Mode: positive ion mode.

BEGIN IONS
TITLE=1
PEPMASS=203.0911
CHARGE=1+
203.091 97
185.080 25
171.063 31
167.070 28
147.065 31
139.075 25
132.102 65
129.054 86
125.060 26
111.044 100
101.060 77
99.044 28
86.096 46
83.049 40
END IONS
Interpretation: Mass differences fit H2O to 185.080, 2 H2O to 167.070, CH2O2 + H2O to 139.075. By mass alone: 147.065 C6H11O4+, 129.054 C6H9O3+, 125.060 C7H9O2+, 111.044 C6H7O2+, 101.060 C5H9O2+, 99.044 C5H7O2+, 83.049 C5H7O+. tR 31 s.

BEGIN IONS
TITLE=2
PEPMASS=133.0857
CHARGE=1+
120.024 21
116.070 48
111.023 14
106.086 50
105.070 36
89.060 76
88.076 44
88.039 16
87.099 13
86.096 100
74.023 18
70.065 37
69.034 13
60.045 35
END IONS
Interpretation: By mass alone: 89.060 C4H9O2+, 88.076 C4H10NO+, 88.039 C3H6NO2+, 74.023 C2H4NO2+, 70.065 C4H8N+, 60.045 C2H6NO+. tR 31 s.

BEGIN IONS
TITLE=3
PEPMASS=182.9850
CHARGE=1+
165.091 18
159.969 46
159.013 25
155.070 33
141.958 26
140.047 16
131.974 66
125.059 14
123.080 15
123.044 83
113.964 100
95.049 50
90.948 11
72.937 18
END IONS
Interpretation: Reads as iron adduct ion (FeC5H7N2O2+). A better scan would help confirm this. tR 30 s.

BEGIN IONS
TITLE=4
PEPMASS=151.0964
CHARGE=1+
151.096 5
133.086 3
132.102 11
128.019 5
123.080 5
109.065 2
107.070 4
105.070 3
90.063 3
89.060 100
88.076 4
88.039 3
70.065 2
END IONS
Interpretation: [M+H]+ of C6H14O4; best candidate, uncertain: Triethylene glycol, OCCOCCOCCO. tR 24 s.
Chance of each structure for C6H14O4 [M+H]+: Triethylene glycol, OCCOCCOCCO: 52% | none of these: 48%
Fragment ions: 151.096 C6H15O4+ (precursor) | 89.060 C4H9O2+ loss of C2H6O2

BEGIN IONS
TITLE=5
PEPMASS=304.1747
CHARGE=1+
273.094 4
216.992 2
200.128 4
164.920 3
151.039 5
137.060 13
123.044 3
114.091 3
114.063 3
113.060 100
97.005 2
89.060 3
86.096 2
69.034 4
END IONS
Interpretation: Likely C=C(C)C(=O)OCCOCCOCCOC(=O)C(=C)C (C14H22O6, [M+NH4]+). tR 32 s.
Chance of each structure for C14H22O6 [M+NH4]+: C=C(C)C(=O)OCCOCCOCCOC(=O)C(=C)C: 73% | none of these: 27%
Fragment ions: 151.039 C8H7O3+ | 137.060 C8H9O2+ | 113.060 C6H9O2+ (piece *CCOC(=O)C(=C)C) | 69.034 C4H5O+ (piece *C(=O)C(=C)C)

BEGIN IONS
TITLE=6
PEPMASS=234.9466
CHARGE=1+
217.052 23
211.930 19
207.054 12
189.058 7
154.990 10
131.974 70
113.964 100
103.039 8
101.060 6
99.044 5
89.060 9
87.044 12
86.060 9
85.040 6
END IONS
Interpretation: Reads as iron adduct ion (FeC4H7N2O4S+). tR 27 s.

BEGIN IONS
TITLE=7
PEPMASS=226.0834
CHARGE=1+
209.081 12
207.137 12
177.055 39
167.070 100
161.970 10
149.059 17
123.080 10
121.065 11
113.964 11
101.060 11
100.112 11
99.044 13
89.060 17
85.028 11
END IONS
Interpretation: Ranked ion formulas (unconfirmed): C7H17NO5P+, score 0.28. By mass alone: 123.080 C8H11O+, 121.065 C8H9O+, 101.060 C5H9O2+, 100.112 C6H14N+, 99.044 C5H7O2+, 89.060 C4H9O2+, 85.028 C4H5O2+. tR 22 s.

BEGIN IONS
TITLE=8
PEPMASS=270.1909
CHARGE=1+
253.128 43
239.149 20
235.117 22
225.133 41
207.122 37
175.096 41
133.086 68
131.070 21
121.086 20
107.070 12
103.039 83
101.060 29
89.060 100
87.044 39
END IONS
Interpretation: Tentative composition C11H28NO6+. This ion alone may not settle the call. tR 28 s.
Fragment ions: 239.149 C10H23O6+ loss of CH5N | 225.133 C9H21O6+ loss of C2H7N | 207.122 C9H19O5+ loss of C2H9NO | 175.096 C8H15O4+ loss of C3H13NO2 | 133.086 C6H13O3+ | 131.070 C6H11O3+ | 121.086 C5H13O3+ | 107.070 C4H11O3+ | 103.039 C4H7O3+ | 101.060 C5H9O2+ | 89.060 C4H9O2+ | 87.044 C4H7O2+

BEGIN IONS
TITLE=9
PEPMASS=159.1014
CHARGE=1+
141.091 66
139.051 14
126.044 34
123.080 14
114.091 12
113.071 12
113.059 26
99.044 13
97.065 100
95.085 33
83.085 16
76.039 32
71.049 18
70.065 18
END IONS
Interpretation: Mass differences fit H2O to 141.091, 2 H2O to 123.080, C2H6O to 113.059, CH2O2 + H2O to 95.085. By mass alone: 141.091 C8H13O2+, 114.091 C6H12NO+, 113.071 C5H9N2O+, 113.059 C6H9O2+, 99.044 C5H7O2+, 97.065 C6H9O+, 95.085 C7H11+, 83.085 C6H11+, 71.049 C4H7O+. tR 31 s.

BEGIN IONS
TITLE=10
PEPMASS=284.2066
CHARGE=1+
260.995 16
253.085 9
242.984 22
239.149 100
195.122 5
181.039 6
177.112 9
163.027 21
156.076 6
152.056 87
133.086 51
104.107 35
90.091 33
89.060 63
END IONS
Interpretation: Tentative composition C12H30NO6+. tR 21 s.
Fragment ions: 239.149 C10H23O6+ loss of C2H7N | 195.122 C8H19O5+ loss of C4H11NO | 133.086 C6H13O3+ | 89.060 C4H9O2+

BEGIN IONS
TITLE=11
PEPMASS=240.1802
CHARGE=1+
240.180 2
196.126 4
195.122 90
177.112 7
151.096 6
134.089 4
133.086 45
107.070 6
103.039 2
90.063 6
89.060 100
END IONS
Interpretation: Likely 3,6,9,12-Tetraoxatetradecan-1-ol, CCOCCOCCOCCOCCO (C10H22O5, [M+NH4]+). tR 31 s.
Chance of each structure for C10H22O5 [M+NH4]+: 3,6,9,12-Tetraoxatetradecan-1-ol, CCOCCOCCOCCOCCO: 73% | none of these: 27%
Fragment ions: 240.180 C10H26NO5+ (precursor) | 195.122 C8H19O5+ loss of C2H7N | 177.112 C8H17O4+ loss of C2H9NO | 151.096 C6H15O4+ (piece *OCCOCCOCCO) | 107.070 C4H11O3+ (piece *OCCOCCO) | 89.060 C4H9O2+

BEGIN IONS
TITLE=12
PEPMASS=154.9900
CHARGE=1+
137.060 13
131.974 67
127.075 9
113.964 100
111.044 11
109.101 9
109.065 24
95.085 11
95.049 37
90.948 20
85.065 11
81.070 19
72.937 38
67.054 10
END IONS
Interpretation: Reads as iron adduct ion (FeC4H7N2O+). tR 28 s.

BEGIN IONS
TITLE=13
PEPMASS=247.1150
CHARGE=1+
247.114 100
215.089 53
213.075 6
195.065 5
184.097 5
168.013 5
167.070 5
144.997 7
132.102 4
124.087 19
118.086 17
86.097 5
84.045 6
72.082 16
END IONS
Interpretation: Mass differences fit CH4O to 215.089. By mass alone: 124.087 C6H10N3+, 118.086 C5H12NO2+. tR 31 s.

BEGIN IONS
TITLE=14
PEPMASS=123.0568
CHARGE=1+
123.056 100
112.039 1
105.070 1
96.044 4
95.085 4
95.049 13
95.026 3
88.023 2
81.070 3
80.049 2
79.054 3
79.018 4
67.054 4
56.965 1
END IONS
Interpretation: Mass differences fit C2H4 to 95.026. By mass alone: 96.044 C5H6NO+, 95.049 C6H7O+, 80.049 C5H6N+, 79.054 C6H7+, 79.018 C5H3O+, 67.054 C5H7+. tR 29 s.

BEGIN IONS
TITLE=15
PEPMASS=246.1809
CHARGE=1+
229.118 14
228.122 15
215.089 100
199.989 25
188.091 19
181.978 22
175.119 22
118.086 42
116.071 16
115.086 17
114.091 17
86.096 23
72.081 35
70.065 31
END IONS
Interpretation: Tentative composition C11H24N3O3+. This spectrum alone may not be enough to confirm it. tR 21 s.

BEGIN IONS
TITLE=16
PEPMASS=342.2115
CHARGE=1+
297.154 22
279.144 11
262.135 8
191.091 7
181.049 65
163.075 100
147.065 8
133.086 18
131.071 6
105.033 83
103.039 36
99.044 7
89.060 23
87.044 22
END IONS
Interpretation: Likely formula C14H28O8 ([M+NH4]+, ion C14H32NO8+). A better scan would help confirm this. tR 34 s.
Chance of each structure for C14H28O8 [M+NH4]+: CCOC(=O)COCCOCCOCCOCCOCCO: 10% | none of these: 90%
Fragment ions: 297.154 C12H25O8+ loss of C2H7N | 279.144 C12H23O7+ loss of C2H9NO | 181.049 C9H9O4+ | 163.075 C10H11O2+ | 147.065 C6H11O4+ | 133.086 C6H13O3+ | 131.071 C6H11O3+ | 105.033 C7H5O+ | 103.039 C4H7O3+ | 99.044 C5H7O2+ | 89.060 C4H9O2+ | 87.044 C4H7O2+

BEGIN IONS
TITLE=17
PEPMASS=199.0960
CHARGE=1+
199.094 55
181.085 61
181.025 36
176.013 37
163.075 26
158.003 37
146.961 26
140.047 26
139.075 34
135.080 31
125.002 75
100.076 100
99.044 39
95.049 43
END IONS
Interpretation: Mass differences fit H2O to 181.085, 2 H2O to 163.075, C2H4O2 to 139.075, CH2O2 + H2O to 135.080. By mass alone: 139.075 C8H11O2+, 135.080 C9H11O+, 99.044 C5H7O2+, 95.049 C6H7O+. tR 29 s.

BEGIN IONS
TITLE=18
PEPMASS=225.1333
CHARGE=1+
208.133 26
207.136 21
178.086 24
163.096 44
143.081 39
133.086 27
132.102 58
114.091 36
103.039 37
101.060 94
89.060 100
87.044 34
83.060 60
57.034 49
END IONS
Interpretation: By mass alone: 163.096 C7H15O4+, 143.081 C6H11N2O2+, 133.086 C6H13O3+, 132.102 C6H14NO2+, 114.091 C6H12NO+, 89.060 C4H9O2+, 83.060 C4H7N2+. tR 31 s.

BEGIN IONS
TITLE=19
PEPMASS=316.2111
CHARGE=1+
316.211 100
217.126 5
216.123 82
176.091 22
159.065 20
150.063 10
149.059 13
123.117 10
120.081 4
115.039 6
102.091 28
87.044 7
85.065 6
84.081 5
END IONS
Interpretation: [M+H]+ of C16H29NO5; best candidate, uncertain: COC(=O)CCC(=O)OCCN1C(C)(C)CC(O)CC1(C)C. tR 28 s.
Chance of each structure for C16H29NO5 [M+H]+: COC(=O)CCC(=O)OCCN1C(C)(C)CC(O)CC1(C)C: 63% | C=C(CC(=O)OC)OOCCN1C(C)(C)CC(O)CC1(C)C: 6% | COC(=O)CCC(=O)OCCN1C(C)(C)CCC(O)C1(C)C: 3% | none of these: 28%
Fragment ions: 316.211 C16H30NO5+ (precursor) | 216.123 C10H18NO4+ | 176.091 C7H14NO4+ | 159.065 C7H11O4+ | 149.059 C9H9O2+ | 123.117 C9H15+ | 120.081 C8H10N+ | 115.039 C5H7O3+ | 102.091 C5H12NO+ | 87.044 C4H7O2+ | 85.065 C5H9O+ | 84.081 C5H10N+

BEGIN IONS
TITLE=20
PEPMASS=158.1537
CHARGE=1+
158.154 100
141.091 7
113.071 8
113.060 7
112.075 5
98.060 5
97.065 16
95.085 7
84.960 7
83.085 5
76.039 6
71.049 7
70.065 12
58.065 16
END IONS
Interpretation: Likely formula C9H19NO ([M+H]+, ion C9H20NO+). tR 23 s.

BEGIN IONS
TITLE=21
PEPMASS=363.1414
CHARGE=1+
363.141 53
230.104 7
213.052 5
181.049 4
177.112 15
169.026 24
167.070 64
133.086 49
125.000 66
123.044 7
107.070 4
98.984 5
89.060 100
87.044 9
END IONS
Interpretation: Likely formula C12H27O10P ([M+H]+, ion C12H28O10P+). tR 32 s.
Chance of each structure for C12H27O10P [M+H]+: hexaethylene glycol monophosphate, O=P(O)(O)OCCOCCOCCOCCOCCOCCO: 45% | bis[2-[2-(2-hydroxyethoxy)ethoxy]ethyl] hydrogen phosphate, O=P(O)(OCCOCCOCCO)OCCOCCOCCO: 4% | none of these: 51%
Fragment ions: 363.141 C12H28O10P+ (precursor) | 213.052 C6H14O6P+ | 181.049 C9H9O4+ | 177.112 C8H17O4+ | 169.026 C4H10O5P+ | 167.070 C9H11O3+ | 133.086 C6H13O3+ | 125.000 C2H6O4P+ | 123.044 C7H7O2+ | 107.070 C4H11O3+ | 98.984 H4O4P+ | 89.060 C4H9O2+ | 87.044 C4H7O2+

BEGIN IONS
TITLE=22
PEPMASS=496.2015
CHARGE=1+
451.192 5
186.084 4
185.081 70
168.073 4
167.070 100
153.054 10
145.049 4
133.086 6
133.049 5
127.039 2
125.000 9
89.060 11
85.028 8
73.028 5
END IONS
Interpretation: [M+NH4]+ of C20H30O13; probably COc1cc(OC2OC(COC3OCC(O)C(O)C3O)C(O)C(O)C2O)cc(OC)c1OC or a near isomer. tR 35 s.
Fragment ions: 185.081 C9H13O4+ | 167.070 C9H11O3+ | 153.054 C8H9O3+ | 133.086 C6H13O3+ | 133.049 C5H9O4+ | 89.060 C4H9O2+ | 85.028 C4H5O2+ | 73.028 C3H5O2+

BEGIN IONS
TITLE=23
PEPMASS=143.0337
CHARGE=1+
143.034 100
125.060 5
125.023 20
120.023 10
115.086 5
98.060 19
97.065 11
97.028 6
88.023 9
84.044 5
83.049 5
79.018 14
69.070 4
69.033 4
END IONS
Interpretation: Mass differences fit H2O to 125.023, CH2O2 to 97.028, CH2O2 + H2O to 79.018, C2H2O3 to 69.033. By mass alone: 125.023 C6H5O3+, 97.028 C5H5O2+, 83.049 C5H7O+, 79.018 C5H3O+, 69.033 C4H5O+. tR 28 s.

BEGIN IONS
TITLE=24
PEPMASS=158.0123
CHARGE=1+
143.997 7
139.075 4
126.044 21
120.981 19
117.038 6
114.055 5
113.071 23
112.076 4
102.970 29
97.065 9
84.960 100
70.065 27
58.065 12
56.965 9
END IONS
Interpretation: Reads as inorganic or metal-containing ion. A better scan would help confirm this. tR 20 s.

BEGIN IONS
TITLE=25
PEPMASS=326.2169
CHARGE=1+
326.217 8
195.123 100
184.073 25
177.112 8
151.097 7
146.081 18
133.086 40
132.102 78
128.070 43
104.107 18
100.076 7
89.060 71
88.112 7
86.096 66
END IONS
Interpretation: Tentative composition C14H32NO7+. This ion alone may not settle the call. tR 26 s.
Fragment ions: 326.217 C14H32NO7+ (precursor) | 195.123 C8H19O5+ | 177.112 C8H17O4+ | 151.097 C6H15O4+ | 146.081 C6H12NO3+ | 133.086 C6H13O3+ | 132.102 C6H14NO2+ | 128.070 C6H10NO2+ | 104.107 C5H14NO+ | 100.076 C5H10NO+ | 89.060 C4H9O2+ | 88.112 C5H14N+ | 86.096 C5H12N+

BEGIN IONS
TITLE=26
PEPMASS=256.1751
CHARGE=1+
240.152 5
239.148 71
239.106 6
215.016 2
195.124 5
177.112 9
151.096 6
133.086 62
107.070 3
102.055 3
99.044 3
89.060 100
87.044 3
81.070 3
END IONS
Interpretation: Likely pentaethylene glycol, OCCOCCOCCOCCOCCO (C10H22O6, [M+NH4]+). tR 25 s.
Chance of each structure for C10H22O6 [M+NH4]+: pentaethylene glycol, OCCOCCOCCOCCOCCO: 89% | none of these: 11%
Fragment ions: 239.148 C10H23O6+ loss of NH3 | 177.112 C8H17O4+ (piece *CCOCCOCCOCCO) | 151.096 C6H15O4+ (piece *OCCOCCOCCO) | 133.086 C6H13O3+ (piece *CCOCCOCCO) | 89.060 C4H9O2+ (piece *CCOCCO)

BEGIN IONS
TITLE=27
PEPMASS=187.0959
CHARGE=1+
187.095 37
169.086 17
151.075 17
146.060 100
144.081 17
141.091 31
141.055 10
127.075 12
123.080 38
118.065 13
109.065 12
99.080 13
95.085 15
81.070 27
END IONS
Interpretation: Likely formula C9H14O4 ([M+H]+, ion C9H15O4+). tR 36 s.
Fragment ions: 187.095 C9H15O4+ (precursor) | 169.086 C9H13O3+ loss of H2O | 151.075 C9H11O2+ loss of 2 H2O | 141.091 C8H13O2+ loss of CH2O2 | 141.055 C7H9O3+ loss of C2H6O | 127.075 C7H11O2+ loss of C2H4O2 | 123.080 C8H11O+ loss of CH2O2 + H2O | 109.065 C7H9O+ loss of C2H6O3 | 99.080 C6H11O+ loss of C3H4O3 | 95.085 C7H11+ loss of C2H4O4 | 81.070 C6H9+

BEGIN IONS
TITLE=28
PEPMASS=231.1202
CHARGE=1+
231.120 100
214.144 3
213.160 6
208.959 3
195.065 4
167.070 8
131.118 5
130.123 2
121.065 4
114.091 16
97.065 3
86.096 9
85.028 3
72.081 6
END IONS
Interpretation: By mass alone: 114.091 C6H12NO+, 86.096 C5H12N+, 72.081 C4H10N+. tR 37 s.

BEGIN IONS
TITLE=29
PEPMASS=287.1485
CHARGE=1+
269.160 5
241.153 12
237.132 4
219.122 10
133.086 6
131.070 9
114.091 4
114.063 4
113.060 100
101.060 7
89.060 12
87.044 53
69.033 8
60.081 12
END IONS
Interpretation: Likely formula C14H22O6 ([M+H]+, ion C14H23O6+). A better scan would help confirm this. tR 35 s.
Chance of each structure for C14H22O6 [M+H]+: C=C(C)C(=O)OCCOCCOCCOC(=O)C(=C)C: 32% | none of these: 68%
Fragment ions: 237.132 C10H21O6+ loss of C4H2 | 219.122 C10H19O5+ loss of C4H4O | 133.086 C6H13O3+ | 131.070 C6H11O3+ | 113.060 C6H9O2+ | 101.060 C5H9O2+ | 89.060 C4H9O2+ | 87.044 C4H7O2+ | 69.033 C4H5O+

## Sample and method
Source given for the study: built environment
Instrument: Q Exactive
Sample metadata: setting: office building; surface location: floor_addIfOfficeOrLab; method: C18 positive ESI Q Exactive Plus; material: linoleum surface swab; extract: 50% ethanol
Title: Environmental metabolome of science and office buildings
Tags: built environment
MassIVE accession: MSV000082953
